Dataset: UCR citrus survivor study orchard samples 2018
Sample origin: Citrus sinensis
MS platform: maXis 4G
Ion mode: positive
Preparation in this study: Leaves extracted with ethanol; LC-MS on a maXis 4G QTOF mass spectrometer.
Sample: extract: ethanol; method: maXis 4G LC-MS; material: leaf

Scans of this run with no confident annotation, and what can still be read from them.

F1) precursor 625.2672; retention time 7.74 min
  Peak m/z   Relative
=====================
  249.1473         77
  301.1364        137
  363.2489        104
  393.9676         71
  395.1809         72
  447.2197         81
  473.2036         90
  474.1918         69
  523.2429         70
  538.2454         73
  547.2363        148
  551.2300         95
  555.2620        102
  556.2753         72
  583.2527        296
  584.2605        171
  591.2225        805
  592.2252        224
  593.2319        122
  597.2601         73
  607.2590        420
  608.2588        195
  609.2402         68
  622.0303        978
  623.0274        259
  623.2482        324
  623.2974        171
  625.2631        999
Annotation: Ion formula probably C35H37N4O7+.

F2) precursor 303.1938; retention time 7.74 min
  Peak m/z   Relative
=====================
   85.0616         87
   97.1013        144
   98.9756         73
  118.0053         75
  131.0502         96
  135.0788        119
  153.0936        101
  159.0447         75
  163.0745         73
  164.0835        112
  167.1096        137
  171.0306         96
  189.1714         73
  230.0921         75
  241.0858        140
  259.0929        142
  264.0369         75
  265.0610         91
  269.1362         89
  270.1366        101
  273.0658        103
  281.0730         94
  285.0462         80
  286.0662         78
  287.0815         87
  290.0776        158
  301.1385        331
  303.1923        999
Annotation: Ion formula probably C17H28NaO3+. A better scan would help confirm this.

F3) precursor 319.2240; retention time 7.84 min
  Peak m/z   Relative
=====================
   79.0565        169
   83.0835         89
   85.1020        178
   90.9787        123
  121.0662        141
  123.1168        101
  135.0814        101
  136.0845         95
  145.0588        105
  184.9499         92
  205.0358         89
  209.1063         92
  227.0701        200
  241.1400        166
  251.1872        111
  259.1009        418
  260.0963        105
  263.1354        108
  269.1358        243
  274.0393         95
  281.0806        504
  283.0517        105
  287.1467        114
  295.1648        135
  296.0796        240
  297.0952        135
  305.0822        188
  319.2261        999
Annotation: The ion is C18H32NaO3+. Another ion of the same compound would help confirm this. Some main peaks are unassigned, so the spectrum may be mixed.

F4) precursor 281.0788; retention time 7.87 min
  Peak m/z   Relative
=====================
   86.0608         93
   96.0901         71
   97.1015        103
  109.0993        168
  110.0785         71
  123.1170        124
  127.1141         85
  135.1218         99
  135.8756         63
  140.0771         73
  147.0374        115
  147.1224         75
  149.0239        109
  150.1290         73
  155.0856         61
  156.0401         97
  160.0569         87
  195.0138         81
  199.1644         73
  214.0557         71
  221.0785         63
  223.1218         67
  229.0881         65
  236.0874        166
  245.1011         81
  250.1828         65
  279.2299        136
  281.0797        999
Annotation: Ion formula probably C15H14NaO4+.

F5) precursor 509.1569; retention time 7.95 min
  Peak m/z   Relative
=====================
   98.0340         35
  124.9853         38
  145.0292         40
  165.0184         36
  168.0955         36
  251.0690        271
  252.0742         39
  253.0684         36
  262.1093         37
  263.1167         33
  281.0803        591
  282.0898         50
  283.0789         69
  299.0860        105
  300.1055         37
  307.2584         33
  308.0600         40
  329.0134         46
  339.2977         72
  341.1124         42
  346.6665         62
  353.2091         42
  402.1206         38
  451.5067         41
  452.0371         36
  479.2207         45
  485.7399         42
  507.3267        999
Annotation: Ion formula probably C29H26NaO7+.

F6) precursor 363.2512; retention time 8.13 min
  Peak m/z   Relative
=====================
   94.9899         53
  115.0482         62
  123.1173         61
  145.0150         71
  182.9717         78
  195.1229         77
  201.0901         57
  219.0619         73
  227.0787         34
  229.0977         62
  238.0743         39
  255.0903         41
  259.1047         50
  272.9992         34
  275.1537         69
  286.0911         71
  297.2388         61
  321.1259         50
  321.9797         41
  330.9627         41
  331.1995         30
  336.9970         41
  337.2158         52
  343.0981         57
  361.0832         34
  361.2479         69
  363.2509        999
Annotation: Ion formula probably C20H36NaO4+. Another ion of the same compound would help confirm this.

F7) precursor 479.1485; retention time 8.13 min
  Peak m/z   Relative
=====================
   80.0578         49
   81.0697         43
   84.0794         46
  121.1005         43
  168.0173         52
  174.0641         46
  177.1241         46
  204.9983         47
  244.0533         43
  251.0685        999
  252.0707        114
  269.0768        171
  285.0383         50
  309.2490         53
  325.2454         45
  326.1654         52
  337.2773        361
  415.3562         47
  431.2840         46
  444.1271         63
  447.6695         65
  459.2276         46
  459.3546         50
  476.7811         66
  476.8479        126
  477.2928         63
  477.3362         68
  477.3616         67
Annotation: Ion formula probably C28H24NaO6+. A better scan would help confirm this. Estimated probability 0.86.
Annotated peaks: 81.0697 = C6H9+ | 121.1005 = C9H13+ | 251.0685 = C14H12NaO3+

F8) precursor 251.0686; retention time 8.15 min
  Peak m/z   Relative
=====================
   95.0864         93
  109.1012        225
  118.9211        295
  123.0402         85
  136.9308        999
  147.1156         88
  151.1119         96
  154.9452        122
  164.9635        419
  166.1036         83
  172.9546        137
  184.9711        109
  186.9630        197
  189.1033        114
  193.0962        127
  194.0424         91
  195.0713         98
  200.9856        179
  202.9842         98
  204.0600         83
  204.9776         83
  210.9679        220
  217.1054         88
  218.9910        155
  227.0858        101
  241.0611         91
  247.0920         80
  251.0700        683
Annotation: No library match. Formula: undetermined. By mass alone: 109.1012 C8H13+.

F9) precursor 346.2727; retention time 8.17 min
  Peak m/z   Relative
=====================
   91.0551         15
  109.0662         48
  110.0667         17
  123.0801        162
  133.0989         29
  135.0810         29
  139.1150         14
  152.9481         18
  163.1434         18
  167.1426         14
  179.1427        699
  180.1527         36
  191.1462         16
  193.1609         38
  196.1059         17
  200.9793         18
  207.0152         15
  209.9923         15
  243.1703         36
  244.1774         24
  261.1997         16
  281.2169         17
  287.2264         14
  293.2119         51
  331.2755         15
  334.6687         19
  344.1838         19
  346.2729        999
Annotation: Ion formula probably C20H37NNaO2+. Another ion of the same compound would help confirm this. Estimated probability 0.89.
Annotated peaks: 123.0801 = C8H11O+ | 135.0810 = C9H11O+ | 179.1427 = C12H19O+ | 346.2729 = precursor

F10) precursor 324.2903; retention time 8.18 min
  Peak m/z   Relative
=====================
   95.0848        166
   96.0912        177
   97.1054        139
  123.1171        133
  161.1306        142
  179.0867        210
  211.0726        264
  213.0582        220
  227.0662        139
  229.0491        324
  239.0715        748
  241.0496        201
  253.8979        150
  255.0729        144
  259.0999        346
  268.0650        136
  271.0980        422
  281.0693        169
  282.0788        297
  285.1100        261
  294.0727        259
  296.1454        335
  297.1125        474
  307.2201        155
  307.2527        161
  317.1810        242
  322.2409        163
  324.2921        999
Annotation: Ion formula probably C20H38NO2+.

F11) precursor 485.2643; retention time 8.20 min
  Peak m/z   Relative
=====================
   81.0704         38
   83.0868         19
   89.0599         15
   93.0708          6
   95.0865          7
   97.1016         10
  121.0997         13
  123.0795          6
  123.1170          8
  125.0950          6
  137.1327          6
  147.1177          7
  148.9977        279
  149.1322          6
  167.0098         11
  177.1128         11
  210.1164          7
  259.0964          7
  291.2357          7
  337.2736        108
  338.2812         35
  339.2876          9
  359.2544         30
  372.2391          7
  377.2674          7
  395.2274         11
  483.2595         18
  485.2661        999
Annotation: Tentatively CCCCCC=CCC=CCCCCCCCC(=O)OCC(O)COP(=O)(O)OCC or a related isomer (C23H43O7P, [M+Na]+). Estimated probability 0.52.
Annotated peaks: 81.0704 = C6H9+ | 89.0599 = C4H9O2+ | 148.9977 = C2H7NaO4P+ | 337.2736 = C21H37O3+
Ranked candidates for C23H43O7P [M+Na]+: CCCCCC=CCC=CCCCCCCCC(=O)OCC(O)COP(=O)(O)OCC: 0.35 | CCCCCC=CCC=CCCCCCCCC(=O)OCC(O)COP(=O)(OC)OC (in silico): 0.07 | none of these: 0.58

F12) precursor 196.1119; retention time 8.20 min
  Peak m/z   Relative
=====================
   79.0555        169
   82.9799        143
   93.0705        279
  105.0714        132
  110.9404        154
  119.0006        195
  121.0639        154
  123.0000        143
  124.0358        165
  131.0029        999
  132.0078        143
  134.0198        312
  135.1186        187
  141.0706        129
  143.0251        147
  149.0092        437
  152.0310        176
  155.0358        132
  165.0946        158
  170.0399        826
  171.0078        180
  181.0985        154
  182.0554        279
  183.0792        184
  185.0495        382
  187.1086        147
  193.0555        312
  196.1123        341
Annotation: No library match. Formula: undetermined.

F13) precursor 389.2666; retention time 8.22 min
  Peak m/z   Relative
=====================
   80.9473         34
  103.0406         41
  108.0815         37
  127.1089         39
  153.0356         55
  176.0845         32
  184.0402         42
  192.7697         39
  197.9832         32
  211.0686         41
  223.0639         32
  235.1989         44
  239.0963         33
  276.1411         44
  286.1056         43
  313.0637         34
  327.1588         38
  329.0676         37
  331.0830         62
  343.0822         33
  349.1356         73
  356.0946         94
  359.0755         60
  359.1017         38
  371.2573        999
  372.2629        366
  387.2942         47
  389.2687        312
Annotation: Ion formula probably C22H38NaO4+. A better scan would help confirm this.

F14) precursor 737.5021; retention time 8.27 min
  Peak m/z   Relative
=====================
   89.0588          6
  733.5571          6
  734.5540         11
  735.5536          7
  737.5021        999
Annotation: Ion formula probably C36H74NaO13+. Another ion of the same compound would help confirm this.

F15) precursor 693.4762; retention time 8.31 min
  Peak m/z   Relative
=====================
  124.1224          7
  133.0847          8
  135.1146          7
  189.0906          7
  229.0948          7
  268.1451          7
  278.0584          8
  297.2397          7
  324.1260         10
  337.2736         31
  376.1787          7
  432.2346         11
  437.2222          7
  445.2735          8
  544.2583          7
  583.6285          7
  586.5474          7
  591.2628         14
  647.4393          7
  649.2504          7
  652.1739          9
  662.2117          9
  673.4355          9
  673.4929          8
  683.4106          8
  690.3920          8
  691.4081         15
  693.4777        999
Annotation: Ion formula probably C34H70NaO12+. Another ion of the same compound would help confirm this.

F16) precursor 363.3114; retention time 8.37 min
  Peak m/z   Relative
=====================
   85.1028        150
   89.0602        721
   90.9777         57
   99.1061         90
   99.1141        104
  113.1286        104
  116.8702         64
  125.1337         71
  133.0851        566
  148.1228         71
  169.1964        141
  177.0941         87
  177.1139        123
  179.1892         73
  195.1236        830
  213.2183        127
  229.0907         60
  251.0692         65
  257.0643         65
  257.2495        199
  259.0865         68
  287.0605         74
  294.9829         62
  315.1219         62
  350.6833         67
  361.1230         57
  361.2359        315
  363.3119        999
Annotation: Tentatively 3,6,9,12-Tetraoxatetracosan-1-ol, CCCCCCCCCCCCOCCOCCOCCOCCO or a related isomer (C20H42O5, [M+H]+). Estimated probability 0.66.
Annotated peaks: 195.1236 = C8H19O5+ | 363.3119 = precursor
Ranked candidates for C20H42O5 [M+H]+: 3,6,9,12-Tetraoxatetracosan-1-ol, CCCCCCCCCCCCOCCOCCOCCOCCO: 0.43 | 2-[2-[2-[2-(4-methylundecoxy)ethoxy]ethoxy]ethoxy]ethanol, CCCCCCCC(C)CCCOCCOCCOCCOCCO: 0.04 | 2-[2-[2-[2-(3-methylundecoxy)ethoxy]ethoxy]ethoxy]ethanol, CCCCCCCCC(C)CCOCCOCCOCCOCCO: 0.04 | 2-[2-[2-[2-(8-methylundecoxy)ethoxy]ethoxy]ethoxy]ethanol, CCCC(C)CCCCCCCOCCOCCOCCOCCO: 0.04 | none of these: 0.45

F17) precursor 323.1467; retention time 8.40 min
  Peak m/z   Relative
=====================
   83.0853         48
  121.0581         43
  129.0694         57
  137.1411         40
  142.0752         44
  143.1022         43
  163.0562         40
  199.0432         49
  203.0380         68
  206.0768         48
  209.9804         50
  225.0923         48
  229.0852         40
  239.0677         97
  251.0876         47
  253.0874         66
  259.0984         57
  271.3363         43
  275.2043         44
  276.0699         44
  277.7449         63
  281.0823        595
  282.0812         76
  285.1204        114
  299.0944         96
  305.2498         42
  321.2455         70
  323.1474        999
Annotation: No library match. Formula: undetermined. By mass alone: 83.0853 C6H11+.

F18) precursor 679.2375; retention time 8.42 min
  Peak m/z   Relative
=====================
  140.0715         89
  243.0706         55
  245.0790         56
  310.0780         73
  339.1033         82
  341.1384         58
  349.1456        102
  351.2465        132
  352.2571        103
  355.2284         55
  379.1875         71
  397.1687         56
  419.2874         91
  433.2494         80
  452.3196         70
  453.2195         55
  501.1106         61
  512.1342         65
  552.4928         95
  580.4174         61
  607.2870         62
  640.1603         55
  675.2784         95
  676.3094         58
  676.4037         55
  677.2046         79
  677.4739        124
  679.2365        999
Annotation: Ion formula probably C35H36N4NaO9+. Another ion of the same compound would help confirm this.

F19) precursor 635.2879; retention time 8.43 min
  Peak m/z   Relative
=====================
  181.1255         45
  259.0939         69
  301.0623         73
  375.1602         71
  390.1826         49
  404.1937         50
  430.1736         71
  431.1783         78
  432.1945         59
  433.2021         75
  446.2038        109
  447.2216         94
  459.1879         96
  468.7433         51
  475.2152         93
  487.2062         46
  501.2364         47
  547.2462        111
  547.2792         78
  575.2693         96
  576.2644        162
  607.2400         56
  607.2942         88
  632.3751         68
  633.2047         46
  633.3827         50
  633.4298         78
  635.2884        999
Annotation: Ion formula probably C37H39N4O6+. Another ion of the same compound would help confirm this.
